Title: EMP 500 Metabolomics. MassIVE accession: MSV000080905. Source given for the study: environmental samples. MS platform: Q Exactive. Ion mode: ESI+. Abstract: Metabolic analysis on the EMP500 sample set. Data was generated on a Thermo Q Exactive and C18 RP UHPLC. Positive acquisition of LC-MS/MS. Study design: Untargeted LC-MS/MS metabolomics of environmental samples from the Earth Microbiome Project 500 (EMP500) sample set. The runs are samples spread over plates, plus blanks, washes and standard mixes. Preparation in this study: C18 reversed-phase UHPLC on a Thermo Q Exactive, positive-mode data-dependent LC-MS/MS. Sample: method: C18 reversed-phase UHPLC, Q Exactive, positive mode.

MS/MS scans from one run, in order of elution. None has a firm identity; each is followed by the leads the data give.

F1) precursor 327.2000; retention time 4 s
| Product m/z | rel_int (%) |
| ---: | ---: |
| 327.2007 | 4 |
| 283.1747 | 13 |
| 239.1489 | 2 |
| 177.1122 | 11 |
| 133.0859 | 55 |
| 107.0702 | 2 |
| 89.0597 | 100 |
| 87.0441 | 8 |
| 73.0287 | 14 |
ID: Likely heptaethylene glycol, OCCOCCOCCOCCOCCOCCOCCO (C14H30O8, [M+H]+).
Possible structures for C14H30O8 [M+H]+ (probability): heptaethylene glycol, OCCOCCOCCOCCOCCOCCOCCO (74%) | other (26%)
Fragment ions: m/z 73.0287 C3H5O2+ | m/z 87.0441 C4H7O2+ | m/z 89.0597 C4H9O2+ | m/z 133.0859 C6H13O3+ | m/z 177.1122 C8H17O4+ | m/z 283.1747 C12H27O7+ | m/z 327.2007 C14H31O8+ (precursor)

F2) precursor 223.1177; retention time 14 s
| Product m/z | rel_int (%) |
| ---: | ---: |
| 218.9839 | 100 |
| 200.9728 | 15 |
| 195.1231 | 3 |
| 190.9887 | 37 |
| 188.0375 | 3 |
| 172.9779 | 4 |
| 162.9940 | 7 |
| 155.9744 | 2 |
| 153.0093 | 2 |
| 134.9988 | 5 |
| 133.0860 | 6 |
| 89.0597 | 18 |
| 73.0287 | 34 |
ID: Composition C9H19O6+; not identified further. Some main peaks are unassigned, so the spectrum may be mixed.

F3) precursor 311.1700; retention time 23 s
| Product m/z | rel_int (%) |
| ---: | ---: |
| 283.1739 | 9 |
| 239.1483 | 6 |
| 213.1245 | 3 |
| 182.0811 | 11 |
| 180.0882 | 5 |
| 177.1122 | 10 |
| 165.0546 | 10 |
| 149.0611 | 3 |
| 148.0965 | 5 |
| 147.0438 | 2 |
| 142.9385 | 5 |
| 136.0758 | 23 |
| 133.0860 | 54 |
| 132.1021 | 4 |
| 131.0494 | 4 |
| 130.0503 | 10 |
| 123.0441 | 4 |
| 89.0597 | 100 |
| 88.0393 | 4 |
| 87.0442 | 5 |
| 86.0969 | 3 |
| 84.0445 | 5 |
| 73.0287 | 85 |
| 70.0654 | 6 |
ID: Tentatively O=COCCOCCOCCOCCOCCOCCO (C13H26O8, [M+H]+).
Possible structures for C13H26O8 [M+H]+ (probability): O=COCCOCCOCCOCCOCCOCCO (51%) | O=C(O)CCOCCOCCOCCOCCOCCO (5%) | other (44%)
Fragment ions: m/z 73.0287 C3H5O2+ | m/z 87.0442 C4H7O2+ | m/z 89.0597 C4H9O2+ | m/z 123.0441 C7H7O2+ | m/z 131.0494 C9H7O+ | m/z 133.0860 C6H13O3+ | m/z 165.0546 C9H9O3+ | m/z 177.1122 C8H17O4+ | m/z 239.1483 C10H23O6+ | m/z 283.1739 C12H27O7+
